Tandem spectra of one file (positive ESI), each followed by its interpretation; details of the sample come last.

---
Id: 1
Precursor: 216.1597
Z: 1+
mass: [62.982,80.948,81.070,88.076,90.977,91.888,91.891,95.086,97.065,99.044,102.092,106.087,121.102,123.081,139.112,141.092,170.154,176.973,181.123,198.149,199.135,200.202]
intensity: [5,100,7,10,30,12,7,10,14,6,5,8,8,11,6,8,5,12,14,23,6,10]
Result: The ion is C11H22NO3+. Some main peaks are unassigned, so the spectrum may be mixed. Observed at 3.1 min.

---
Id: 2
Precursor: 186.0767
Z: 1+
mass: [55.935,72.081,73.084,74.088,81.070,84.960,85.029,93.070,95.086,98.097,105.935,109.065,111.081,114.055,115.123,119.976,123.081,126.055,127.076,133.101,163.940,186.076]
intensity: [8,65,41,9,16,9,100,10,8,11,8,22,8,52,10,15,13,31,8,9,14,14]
label: [null,"C4H10N+",null,null,"C6H9+",null,"C4H5O2+","C7H9+ (CH3NO4 lost)","C7H11+ (CHNO4 lost)","C6H12N+ (C2O4 lost)",null,"C7H9O+ (CH3NO3 lost)","C7H11O+ (CHNO3 lost)","C5H8NO2+ (C3H4O2 lost)",null,null,null,"C6H8NO2+ (C2H4O2 lost)","C7H11O2+ (CHNO2 lost)",null,null,"precursor"]
Result: Tentative composition C8H12NO4+. The call may need more than this one scan. (p = 0.65). Observed at 3.1 min.

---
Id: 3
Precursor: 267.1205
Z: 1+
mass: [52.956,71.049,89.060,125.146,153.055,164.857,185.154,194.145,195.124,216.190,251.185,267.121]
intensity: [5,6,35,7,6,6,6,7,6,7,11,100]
label: [null,"C4H7O+","C4H9O2+",null,"C8H9O3+",null,null,null,"C8H19O5+ (C4HNa lost)",null,null,"precursor"]
Result: Ion C12H20NaO5+, likely [M+Na]+ of C12H20O5; structure open. A better scan would help confirm this. (p = 0.81). Observed at 3.1 min.

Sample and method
Source: Homo sapiens
Mass spectrometer: Q Exactive
Study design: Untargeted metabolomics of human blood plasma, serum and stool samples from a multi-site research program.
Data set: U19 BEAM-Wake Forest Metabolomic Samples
